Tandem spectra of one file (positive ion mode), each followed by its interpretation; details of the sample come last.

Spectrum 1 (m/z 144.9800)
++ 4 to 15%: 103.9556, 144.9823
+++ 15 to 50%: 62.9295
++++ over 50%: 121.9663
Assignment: Reads as inorganic or metal-containing ion. This scan alone may not settle the call. Retention 10.5 min.

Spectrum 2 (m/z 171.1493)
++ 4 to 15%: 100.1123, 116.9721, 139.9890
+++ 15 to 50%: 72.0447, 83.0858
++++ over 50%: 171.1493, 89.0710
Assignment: [M+H]+ of C9H18N2O; best candidate, uncertain: 3-Cyclohexyl-1,1-dimethylurea, CN(C)C(=O)NC1CCCCC1. Retention 10.5 min.
Structure candidates for C9H18N2O [M+H]+, most likely first: 3-Cyclohexyl-1,1-dimethylurea, CN(C)C(=O)NC1CCCCC1, p=0.57 | something else, p=0.43
Peak assignments: 171.1493 C9H19N2O+ precursor | 100.1123 C6H14N+ loss of C3H5NO | 89.0710 C3H9N2O+ loss of C6H10 | 83.0858 C6H11+ loss of C3H8N2O | 72.0447 C3H6NO+ loss of C6H13N

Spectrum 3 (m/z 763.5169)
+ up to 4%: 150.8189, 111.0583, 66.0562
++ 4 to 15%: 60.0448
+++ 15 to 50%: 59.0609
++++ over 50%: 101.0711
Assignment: Low-mass fragments fit 101.0711 C4H9N2O+, 60.0448 C2H6NO+, 59.0609 C2H7N2+. Retention 10.5 min.

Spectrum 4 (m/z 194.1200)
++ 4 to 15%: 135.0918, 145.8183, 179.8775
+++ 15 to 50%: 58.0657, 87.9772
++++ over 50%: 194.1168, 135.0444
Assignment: C11H16NO2+; most likely C11H15NO2 as [M+H]+. No structure assigned. Retention 10.6 min.
Peak assignments: 194.1168 C11H16NO2+ precursor | 135.0444 C8H7O2+ loss of C3H9N | 58.0657 C3H8N+ loss of C8H8O2

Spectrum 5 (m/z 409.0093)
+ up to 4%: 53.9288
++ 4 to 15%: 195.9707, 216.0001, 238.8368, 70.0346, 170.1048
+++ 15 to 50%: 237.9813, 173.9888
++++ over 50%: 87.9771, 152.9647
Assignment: Reads as inorganic or metal-containing ion. Retention 10.6 min.

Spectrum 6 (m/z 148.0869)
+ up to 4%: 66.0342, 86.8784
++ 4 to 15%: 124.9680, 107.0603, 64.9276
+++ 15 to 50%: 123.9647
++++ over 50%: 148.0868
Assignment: Best ion formula, uncertain: C8H10N3+. Retention 10.6 min.

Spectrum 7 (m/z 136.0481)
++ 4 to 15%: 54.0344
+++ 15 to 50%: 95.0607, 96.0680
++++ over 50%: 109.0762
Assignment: Ion formula C4H7N3NaO+; adduct and structure open. Another ion of the same compound would help confirm this. Retention 10.6 min.

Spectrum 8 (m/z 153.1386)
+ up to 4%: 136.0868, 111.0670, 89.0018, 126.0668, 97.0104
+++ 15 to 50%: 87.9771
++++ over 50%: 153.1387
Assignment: Best ion formula, uncertain: C9H17N2+. This scan alone may not settle the call. Retention 10.6 min.

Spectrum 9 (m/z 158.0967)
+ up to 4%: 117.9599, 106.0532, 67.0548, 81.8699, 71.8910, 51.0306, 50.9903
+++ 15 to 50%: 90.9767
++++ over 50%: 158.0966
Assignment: Reads as inorganic or metal-containing ion. This scan alone may not settle the call. Retention 10.8 min.

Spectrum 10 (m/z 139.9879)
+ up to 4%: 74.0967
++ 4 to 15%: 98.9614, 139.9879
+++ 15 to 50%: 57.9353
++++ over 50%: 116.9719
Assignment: Reads as inorganic or metal-containing ion. This scan alone may not settle the call. Retention 10.9 min.

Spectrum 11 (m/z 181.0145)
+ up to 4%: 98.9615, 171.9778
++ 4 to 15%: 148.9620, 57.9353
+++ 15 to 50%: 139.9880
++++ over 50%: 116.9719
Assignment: Reads as inorganic or metal-containing ion. Retention 10.9 min.

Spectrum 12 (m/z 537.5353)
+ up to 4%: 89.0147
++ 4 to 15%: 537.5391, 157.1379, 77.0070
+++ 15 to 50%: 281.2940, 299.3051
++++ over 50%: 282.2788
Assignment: [M+H]+ of C34H68N2O2; probably N-[2-(hexadecanoylamino)ethyl]hexadecanamide, CCCCCCCCCCCCCCCC(=O)NCCNC(=O)CCCCCCCCCCCCCCC or a near isomer. Retention 11.0 min.
Structure candidates for C34H68N2O2 [M+H]+, most likely first: N-[2-(hexadecanoylamino)ethyl]hexadecanamide, CCCCCCCCCCCCCCCC(=O)NCCNC(=O)CCCCCCCCCCCCCCC, p=0.72 | 2-hexyl-N-[2-(2-hexyldecanoylamino)ethyl]decanamide, CCCCCCCCC(CCCCCC)C(=O)NCCNC(=O)C(CCCCCC)CCCCCCCC, p=0.04 | something else, p=0.24
Peak assignments: 537.5391 C34H69N2O2+ precursor | 299.3051 C18H39N2O+ | 282.2788 C18H36NO+ | 281.2940 C18H37N2+

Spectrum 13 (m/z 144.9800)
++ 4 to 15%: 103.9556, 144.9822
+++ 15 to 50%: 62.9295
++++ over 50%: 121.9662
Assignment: Reads as inorganic or metal-containing ion. This scan alone may not settle the call. Retention 11.0 min.

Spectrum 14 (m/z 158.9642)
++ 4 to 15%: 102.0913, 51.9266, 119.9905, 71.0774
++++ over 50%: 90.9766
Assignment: Reads as inorganic or metal-containing ion. Retention 11.0 min.

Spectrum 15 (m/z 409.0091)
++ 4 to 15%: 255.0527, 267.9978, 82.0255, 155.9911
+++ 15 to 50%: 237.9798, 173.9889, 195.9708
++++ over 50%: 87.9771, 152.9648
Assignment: Reads as inorganic or metal-containing ion. Retention 11.1 min.

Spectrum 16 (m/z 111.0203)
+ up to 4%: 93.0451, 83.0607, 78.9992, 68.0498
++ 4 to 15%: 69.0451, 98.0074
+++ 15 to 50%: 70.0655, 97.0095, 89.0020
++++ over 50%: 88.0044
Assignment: No annotation. Retention 11.1 min.

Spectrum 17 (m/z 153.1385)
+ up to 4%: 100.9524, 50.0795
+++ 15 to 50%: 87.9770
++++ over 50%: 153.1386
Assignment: Best ion formula, uncertain: C9H17N2+. Retention 11.1 min.

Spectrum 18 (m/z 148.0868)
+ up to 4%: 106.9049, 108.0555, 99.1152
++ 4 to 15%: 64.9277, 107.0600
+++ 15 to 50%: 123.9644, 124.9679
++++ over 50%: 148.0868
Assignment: Best ion formula, uncertain: C8H10N3+. Retention 11.1 min.

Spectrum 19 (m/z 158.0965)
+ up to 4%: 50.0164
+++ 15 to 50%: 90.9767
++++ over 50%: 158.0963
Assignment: Reads as inorganic or metal-containing ion. This scan alone may not settle the call. Retention 11.3 min.

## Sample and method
Organism or sample type: Mus musculus
Acquired on: Q Exactive
Preparation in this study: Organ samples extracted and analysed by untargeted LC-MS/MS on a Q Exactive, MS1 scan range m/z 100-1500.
Sex: female
Material: heart
Data set: ABX 3D Mouse Plates 22-28
Tags: 3DMouse
Accession: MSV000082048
